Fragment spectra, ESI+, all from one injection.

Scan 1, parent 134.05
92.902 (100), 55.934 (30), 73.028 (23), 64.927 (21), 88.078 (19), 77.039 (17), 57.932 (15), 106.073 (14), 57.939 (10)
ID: Reads as inorganic or metal-containing ion. This scan alone may not settle the call. Estimated probability 0.78. Elutes at 8.8 min.

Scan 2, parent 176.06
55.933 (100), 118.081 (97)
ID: Reads as inorganic or metal-containing ion. This scan alone may not settle the call. Estimated probability 0.78. Elutes at 8.8 min.

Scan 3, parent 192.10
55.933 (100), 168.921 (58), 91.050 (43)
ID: Reads as inorganic or metal-containing ion. This scan alone may not settle the call. Estimated probability 0.78. Elutes at 8.5 min.

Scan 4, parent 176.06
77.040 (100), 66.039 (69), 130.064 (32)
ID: Reads as inorganic or metal-containing ion. This scan alone may not settle the call. Estimated probability 0.78. Elutes at 8.7 min.

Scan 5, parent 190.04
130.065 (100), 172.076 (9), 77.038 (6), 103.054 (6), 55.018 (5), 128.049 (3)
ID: Reads as inorganic or metal-containing ion. This scan alone may not settle the call. Estimated probability 0.78. Elutes at 8.6 min.

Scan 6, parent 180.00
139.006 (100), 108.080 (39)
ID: Reads as inorganic or metal-containing ion. This scan alone may not settle the call. Estimated probability 0.78. Elutes at 8.8 min.

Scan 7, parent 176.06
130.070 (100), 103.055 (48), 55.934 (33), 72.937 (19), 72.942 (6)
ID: Reads as inorganic or metal-containing ion. This scan alone may not settle the call. Estimated probability 0.78. Elutes at 8.5 min.

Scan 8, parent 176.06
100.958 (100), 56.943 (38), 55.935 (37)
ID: Reads as inorganic or metal-containing ion. This scan alone may not settle the call. Estimated probability 0.78. Elutes at 8.6 min.

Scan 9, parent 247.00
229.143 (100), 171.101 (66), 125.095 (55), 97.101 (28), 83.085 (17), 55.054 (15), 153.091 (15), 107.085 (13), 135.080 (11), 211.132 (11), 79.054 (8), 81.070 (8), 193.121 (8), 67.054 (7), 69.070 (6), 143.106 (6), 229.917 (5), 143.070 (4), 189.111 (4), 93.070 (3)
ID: Reads as inorganic or metal-containing ion. This scan alone may not settle the call. Estimated probability 0.78. Elutes at 8.6 min.

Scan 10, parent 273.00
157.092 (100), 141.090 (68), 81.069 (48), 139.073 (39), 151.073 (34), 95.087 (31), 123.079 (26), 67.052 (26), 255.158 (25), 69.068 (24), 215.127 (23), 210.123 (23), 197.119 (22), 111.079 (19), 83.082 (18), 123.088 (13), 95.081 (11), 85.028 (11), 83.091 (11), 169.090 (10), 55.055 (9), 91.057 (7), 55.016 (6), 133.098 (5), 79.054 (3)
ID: Reads as inorganic or metal-containing ion. This scan alone may not settle the call. Estimated probability 0.78. The spectrum may be mixed. Elutes at 8.8 min.

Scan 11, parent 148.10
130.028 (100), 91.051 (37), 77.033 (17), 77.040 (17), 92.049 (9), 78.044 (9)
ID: Reads as inorganic or metal-containing ion. This scan alone may not settle the call. Estimated probability 0.78. Elutes at 8.6 min.

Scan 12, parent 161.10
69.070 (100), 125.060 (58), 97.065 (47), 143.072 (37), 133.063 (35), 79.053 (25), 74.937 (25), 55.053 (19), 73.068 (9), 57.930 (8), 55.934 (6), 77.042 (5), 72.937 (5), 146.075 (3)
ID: Reads as inorganic or metal-containing ion. This scan alone may not settle the call. Estimated probability 0.78. Elutes at 8.5 min.

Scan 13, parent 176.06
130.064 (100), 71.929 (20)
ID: Reads as inorganic or metal-containing ion. This scan alone may not settle the call. Estimated probability 0.78. Elutes at 8.5 min.

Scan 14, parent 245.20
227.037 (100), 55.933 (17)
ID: Reads as inorganic or metal-containing ion. This scan alone may not settle the call. Estimated probability 0.78. Elutes at 8.5 min.

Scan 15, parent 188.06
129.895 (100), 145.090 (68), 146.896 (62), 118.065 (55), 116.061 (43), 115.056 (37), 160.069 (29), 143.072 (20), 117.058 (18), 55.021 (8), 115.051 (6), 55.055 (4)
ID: Reads as inorganic or metal-containing ion. This scan alone may not settle the call. Estimated probability 0.78. Elutes at 8.6 min.

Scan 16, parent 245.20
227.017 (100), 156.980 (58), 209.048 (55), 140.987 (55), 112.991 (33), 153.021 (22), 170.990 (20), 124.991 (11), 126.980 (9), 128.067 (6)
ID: Reads as inorganic or metal-containing ion. This scan alone may not settle the call. Estimated probability 0.78. Elutes at 8.8 min.

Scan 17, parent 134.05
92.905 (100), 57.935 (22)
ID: Reads as inorganic or metal-containing ion. This scan alone may not settle the call. Estimated probability 0.78. Elutes at 8.6 min.

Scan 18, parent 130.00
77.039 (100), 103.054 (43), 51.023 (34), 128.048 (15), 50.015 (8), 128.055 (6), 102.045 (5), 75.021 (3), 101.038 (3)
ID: Reads as inorganic or metal-containing ion. This scan alone may not settle the call. Estimated probability 0.77. Elutes at 8.6 min.

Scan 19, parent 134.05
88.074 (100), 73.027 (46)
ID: Reads as inorganic or metal-containing ion. This scan alone may not settle the call. Estimated probability 0.78. Elutes at 8.6 min.

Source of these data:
Species: Mus musculus
MS platform: ABI Sciex 5600 TripleTOF
Preparation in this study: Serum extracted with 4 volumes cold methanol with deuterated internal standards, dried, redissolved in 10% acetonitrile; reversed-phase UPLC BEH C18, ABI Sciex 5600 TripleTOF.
Material: serum
Treatment: none (chow diet)
Genotype: Ahr heterozygous (Ahr+/-)
Sample: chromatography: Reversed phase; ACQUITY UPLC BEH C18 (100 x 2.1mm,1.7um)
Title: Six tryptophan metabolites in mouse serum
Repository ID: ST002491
